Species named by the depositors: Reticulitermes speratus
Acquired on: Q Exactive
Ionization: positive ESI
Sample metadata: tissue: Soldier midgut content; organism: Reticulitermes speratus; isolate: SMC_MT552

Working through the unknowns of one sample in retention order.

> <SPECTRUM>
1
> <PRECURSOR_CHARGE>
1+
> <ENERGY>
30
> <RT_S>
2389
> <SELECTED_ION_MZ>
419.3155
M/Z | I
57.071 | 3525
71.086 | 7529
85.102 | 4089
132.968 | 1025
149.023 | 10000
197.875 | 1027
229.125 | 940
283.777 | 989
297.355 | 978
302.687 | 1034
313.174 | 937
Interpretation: Likely formula C26H42O4 ([M+H]+, ion C26H43O4+). Class: Benzene and substituted derivatives. Estimated probability 0.96.
Annotated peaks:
- m/z 149.023 C8H5O3+
- m/z 85.102 C6H13+
- m/z 71.086 C5H11+
- m/z 57.071 C4H9+
Structure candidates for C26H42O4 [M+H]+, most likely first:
- Diisononyl phthalate, CC(C)CCCCCCOC(=O)c1ccccc1C(=O)OCCCCCCC(C)C 30%
- Bis(3,5,5-trimethylhexyl) phthalate, CC(CCOC(=O)c1ccccc1C(=O)OCCC(C)CC(C)(C)C)CC(C)(C)C 5%
- bis(2,4-dimethylheptyl) benzene-1,2-dicarboxylate, CCCC(C)CC(C)COC(=O)c1ccccc1C(=O)OCC(C)CC(C)CCC 3%
- none of these 62%

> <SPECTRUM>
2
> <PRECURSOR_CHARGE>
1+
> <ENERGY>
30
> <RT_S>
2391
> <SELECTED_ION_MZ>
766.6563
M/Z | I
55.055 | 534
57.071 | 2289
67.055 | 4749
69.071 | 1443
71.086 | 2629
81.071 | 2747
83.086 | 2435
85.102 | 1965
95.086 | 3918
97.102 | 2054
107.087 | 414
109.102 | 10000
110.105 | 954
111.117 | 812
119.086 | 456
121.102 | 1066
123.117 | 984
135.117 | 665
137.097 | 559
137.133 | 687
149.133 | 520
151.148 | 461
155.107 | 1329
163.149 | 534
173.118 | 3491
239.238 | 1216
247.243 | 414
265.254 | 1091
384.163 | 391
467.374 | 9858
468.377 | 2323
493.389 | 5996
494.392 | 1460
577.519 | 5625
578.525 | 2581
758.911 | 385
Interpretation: Best ion formula, uncertain: C46H88NO7+.
Annotated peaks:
- m/z 577.519 C37H69O4+
- m/z 493.389 C30H53O5+
- m/z 467.374 C28H51O5+
- m/z 265.254 C18H33O+
- m/z 247.243 C18H31+
- m/z 239.238 C16H31O+
- m/z 173.118 C9H17O3+
- m/z 163.149 C12H19+
- m/z 155.107 C9H15O2+
- m/z 151.148 C11H19+
- m/z 149.133 C11H17+
- m/z 137.133 C10H17+
- m/z 137.097 C9H13O+
- m/z 135.117 C10H15+
- m/z 123.117 C9H15+
- m/z 121.102 C9H13+
- m/z 119.086 C9H11+
- m/z 111.117 C8H15+
- m/z 109.102 C8H13+
- m/z 107.087 C8H11+
- m/z 97.102 C7H13+
- m/z 95.086 C7H11+
- m/z 85.102 C6H13+
- m/z 83.086 C6H11+
- m/z 81.071 C6H9+
- m/z 71.086 C5H11+
- m/z 69.071 C5H9+
- m/z 67.055 C5H7+
- m/z 57.071 C4H9+
- m/z 55.055 C4H7+

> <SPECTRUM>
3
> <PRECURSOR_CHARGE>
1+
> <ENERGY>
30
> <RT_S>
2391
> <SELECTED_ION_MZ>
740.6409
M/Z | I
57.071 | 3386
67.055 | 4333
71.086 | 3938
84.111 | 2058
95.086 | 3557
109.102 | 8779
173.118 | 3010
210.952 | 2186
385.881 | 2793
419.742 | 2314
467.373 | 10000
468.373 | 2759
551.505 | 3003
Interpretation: Best ion formula, uncertain: C44H86NO7+.
Annotated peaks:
- m/z 551.505 C35H67O4+
- m/z 467.373 C28H51O5+
- m/z 173.118 C9H17O3+
- m/z 109.102 C8H13+
- m/z 95.086 C7H11+
- m/z 71.086 C5H11+
- m/z 67.055 C5H7+
- m/z 57.071 C4H9+

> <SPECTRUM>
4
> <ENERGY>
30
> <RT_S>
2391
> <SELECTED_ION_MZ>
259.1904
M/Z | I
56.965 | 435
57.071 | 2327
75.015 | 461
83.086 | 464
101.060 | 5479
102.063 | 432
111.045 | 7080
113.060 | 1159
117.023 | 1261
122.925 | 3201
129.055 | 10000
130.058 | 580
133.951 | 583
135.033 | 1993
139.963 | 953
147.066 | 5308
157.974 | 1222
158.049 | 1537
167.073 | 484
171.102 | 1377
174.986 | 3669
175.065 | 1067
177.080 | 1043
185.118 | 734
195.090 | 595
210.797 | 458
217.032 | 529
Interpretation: Tentatively dibutyladipate, CCCCOC(=O)CCCCC(=O)OCCCC (C14H26O4, [M+H]+). Class: Fatty Acyls. Estimated probability 0.54.
Annotated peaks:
- m/z 185.118 C10H17O3+ (loss of C4H10O)
- m/z 171.102 C9H15O3+ (loss of C5H12O)
- m/z 147.066 C6H11O4+
- m/z 129.055 C6H9O3+
- m/z 113.060 C6H9O2+
- m/z 111.045 C6H7O2+
- m/z 101.060 C5H9O2+
- m/z 83.086 C6H11+
- m/z 57.071 C4H9+
Structure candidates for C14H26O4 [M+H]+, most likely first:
- dibutyladipate, CCCCOC(=O)CCCCC(=O)OCCCC 54%
- Diisobutyl adipate, CC(C)COC(=O)CCCCC(=O)OCC(C)C 19%
- none of these 27%

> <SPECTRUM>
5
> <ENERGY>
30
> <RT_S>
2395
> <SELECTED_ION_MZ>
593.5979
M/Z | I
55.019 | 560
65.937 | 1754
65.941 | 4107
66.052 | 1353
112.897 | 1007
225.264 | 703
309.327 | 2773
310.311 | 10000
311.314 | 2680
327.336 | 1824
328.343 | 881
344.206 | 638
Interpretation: Best ion formula, uncertain: C38H77N2O2+. This spectrum alone may not be enough to confirm it. Estimated probability 0.84. The spectrum may be mixed.
Annotated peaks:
- m/z 310.311 C20H40NO+
- m/z 309.327 C20H41N2+
- m/z 55.019 C3H3O+
Structure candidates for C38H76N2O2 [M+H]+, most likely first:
- CCCCCCCCCCCCCCCCCC(=O)NCCNC(=O)CCCCCCCCCCCCCCCCC 52%
- N-(2-aminoethyl)-N-octadecanoyloctadecanamide, CCCCCCCCCCCCCCCCCC(=O)N(CCN)C(=O)CCCCCCCCCCCCCCCCC 3%
- none of these 45%

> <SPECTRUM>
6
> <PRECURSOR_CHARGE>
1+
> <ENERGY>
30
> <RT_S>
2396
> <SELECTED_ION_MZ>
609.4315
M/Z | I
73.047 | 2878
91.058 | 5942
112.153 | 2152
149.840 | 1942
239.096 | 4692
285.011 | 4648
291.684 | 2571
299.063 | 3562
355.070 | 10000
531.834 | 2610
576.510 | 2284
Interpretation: Reads as siloxane background ion. Estimated probability 0.95.

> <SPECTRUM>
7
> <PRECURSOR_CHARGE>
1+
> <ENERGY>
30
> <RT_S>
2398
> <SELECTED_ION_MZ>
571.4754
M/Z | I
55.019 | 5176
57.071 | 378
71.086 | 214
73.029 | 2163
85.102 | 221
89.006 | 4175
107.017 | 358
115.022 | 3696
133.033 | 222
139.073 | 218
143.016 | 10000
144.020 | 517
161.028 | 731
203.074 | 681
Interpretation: Best ion formula, uncertain: C34H67O4S+. Estimated probability 0.58.
Annotated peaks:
- m/z 203.074 C9H15O3S+
- m/z 161.028 C6H9O3S+
- m/z 143.016 C6H7O2S+
- m/z 115.022 C5H7OS+
- m/z 89.006 C3H5OS+
- m/z 73.029 C3H5O2+
- m/z 55.019 C3H3O+
Structure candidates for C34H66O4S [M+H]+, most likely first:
- tetradecyl 3-(3-oxo-3-tetradecoxypropyl)sulfanylpropanoate, CCCCCCCCCCCCCCOC(=O)CCSCCC(=O)OCCCCCCCCCCCCCC 8%
- CCCCCCCCCCCCCCCCCCCCCCCCCOC(=O)CCSCCC(=O)OCCC (in silico) 5%
- dodecyl 3-(3-hexadecoxy-3-oxopropyl)sulfanylpropanoate, CCCCCCCCCCCCCCCCOC(=O)CCSCCC(=O)OCCCCCCCCCCCC 3%
- CCCCCCCCCCCCCCCOC(=O)CCSCCC(=O)OCCCCCCCCCCCCC (in silico) 3%
- none of these 81%

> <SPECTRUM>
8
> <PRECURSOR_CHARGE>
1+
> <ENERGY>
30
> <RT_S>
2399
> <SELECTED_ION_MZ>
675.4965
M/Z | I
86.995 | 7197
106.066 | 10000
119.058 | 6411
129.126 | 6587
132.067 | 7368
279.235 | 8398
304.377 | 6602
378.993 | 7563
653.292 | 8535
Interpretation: Composition C39H72KO6+; not identified further. Another ion of the same compound would help confirm this. Much of the strong signal is not assigned to this ion.

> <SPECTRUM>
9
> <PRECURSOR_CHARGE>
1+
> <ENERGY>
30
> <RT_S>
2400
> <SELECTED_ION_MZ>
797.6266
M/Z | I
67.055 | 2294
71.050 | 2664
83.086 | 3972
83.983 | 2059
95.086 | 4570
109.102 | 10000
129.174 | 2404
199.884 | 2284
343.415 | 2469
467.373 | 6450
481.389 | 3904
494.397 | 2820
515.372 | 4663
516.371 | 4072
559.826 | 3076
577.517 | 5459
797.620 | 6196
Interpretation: No annotation.

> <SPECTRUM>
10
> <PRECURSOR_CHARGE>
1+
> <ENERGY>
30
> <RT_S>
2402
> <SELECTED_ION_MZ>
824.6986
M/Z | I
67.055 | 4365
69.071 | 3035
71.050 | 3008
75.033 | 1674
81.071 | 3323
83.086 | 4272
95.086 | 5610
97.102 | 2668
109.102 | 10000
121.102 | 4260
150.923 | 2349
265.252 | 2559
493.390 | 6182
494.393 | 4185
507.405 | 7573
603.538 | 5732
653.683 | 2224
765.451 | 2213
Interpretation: Likely formula C49H90O8 ([M+NH4]+, ion C49H94NO8+). Class: Glycerolipids. Estimated probability 0.90.
Annotated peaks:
- m/z 653.683 C43H89O3+
- m/z 507.405 C31H55O5+
- m/z 493.390 C30H53O5+
- m/z 121.102 C9H13+
- m/z 109.102 C8H13+
- m/z 97.102 C7H13+
- m/z 95.086 C7H11+
- m/z 83.086 C6H11+
- m/z 81.071 C6H9+
- m/z 71.050 C4H7O+
- m/z 69.071 C5H9+
- m/z 67.055 C5H7+
Structure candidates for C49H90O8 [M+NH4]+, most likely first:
- CCCCCCCCC=CCCCCCCCC(=O)OCC(COC(=O)CCCCCCCC=CCCCCCCCC)OC(=O)CCCCCCCC(O)OC (in silico) 10%
- none of these 90%

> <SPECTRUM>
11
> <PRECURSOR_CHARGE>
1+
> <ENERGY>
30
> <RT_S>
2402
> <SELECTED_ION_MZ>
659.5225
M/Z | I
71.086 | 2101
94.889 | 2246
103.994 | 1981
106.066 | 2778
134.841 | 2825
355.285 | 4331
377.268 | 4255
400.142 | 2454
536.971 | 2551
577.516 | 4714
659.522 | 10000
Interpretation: Composition C39H72NaO6+; not identified further. Another ion of the same compound would help confirm this.

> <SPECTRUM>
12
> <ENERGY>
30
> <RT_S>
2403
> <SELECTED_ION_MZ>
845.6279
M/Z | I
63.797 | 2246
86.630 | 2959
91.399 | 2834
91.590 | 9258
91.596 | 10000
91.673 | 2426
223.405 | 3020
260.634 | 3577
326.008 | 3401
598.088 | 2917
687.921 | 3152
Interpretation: Best ion formula, uncertain: C49H90KO8+. Another ion of the same compound would help confirm this. Much of the strong signal is not assigned to this ion.

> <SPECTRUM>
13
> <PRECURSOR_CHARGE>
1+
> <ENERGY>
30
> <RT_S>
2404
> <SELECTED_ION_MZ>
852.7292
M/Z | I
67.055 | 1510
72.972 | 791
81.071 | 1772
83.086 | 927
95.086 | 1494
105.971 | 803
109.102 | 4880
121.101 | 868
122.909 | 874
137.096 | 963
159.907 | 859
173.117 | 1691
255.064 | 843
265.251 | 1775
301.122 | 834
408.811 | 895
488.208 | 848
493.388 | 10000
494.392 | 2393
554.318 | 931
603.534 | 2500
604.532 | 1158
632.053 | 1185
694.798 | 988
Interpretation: Best ion formula, uncertain: C51H98NO8+.

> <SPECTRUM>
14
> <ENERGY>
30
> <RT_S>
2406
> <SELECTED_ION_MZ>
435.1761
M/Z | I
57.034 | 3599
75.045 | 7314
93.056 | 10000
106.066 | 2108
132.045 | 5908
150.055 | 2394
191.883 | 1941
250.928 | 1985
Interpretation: Best ion formula, uncertain: C21H27N2O8+. Estimated probability 0.63.
Annotated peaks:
- m/z 150.055 C8H8NO2+
- m/z 132.045 C8H6NO+
- m/z 106.066 C7H8N+
- m/z 93.056 C3H9O3+
- m/z 75.045 C3H7O2+
- m/z 57.034 C3H5O+
Structure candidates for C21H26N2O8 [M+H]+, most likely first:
- O=C(Nc1ccc(Cc2ccc(NC(=O)OCC(O)CO)cc2)cc1)OCC(O)CO (in silico) 18%
- none of these 82%

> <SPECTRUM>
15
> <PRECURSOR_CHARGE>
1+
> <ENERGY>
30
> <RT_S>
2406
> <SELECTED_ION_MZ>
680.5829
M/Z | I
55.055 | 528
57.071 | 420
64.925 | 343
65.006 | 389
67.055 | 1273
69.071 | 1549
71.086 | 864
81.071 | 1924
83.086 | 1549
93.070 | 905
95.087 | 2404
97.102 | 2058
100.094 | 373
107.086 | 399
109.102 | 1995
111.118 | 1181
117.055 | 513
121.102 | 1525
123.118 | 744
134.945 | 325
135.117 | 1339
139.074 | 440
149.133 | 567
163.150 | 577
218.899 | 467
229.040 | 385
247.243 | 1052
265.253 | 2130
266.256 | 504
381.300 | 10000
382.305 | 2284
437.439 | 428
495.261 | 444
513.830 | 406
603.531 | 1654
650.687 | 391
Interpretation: Likely formula C41H74O6 ([M+NH4]+, ion C41H78NO6+). Class: Glycerolipids. Estimated probability 0.96.
Annotated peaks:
- m/z 381.300 C23H41O4+
- m/z 265.253 C18H33O+
- m/z 247.243 C18H31+
- m/z 163.150 C12H19+
- m/z 149.133 C11H17+
- m/z 135.117 C10H15+
- m/z 123.118 C9H15+
- m/z 121.102 C9H13+
- m/z 117.055 C5H9O3+
- m/z 111.118 C8H15+
- m/z 109.102 C8H13+
- m/z 97.102 C7H13+
- m/z 95.087 C7H11+
- m/z 93.070 C7H9+
- m/z 83.086 C6H11+
- m/z 81.071 C6H9+
- m/z 71.086 C5H11+
- m/z 69.071 C5H9+
- m/z 67.055 C5H7+
- m/z 57.071 C4H9+
- m/z 55.055 C4H7+

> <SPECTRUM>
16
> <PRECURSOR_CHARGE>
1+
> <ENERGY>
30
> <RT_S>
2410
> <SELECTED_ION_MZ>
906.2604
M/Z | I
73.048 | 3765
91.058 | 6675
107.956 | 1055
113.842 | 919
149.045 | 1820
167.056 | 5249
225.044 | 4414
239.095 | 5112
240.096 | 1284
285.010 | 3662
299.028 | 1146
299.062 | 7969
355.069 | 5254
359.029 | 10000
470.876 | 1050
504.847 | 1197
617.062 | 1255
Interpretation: Reads as siloxane background ion. Estimated probability 0.95.
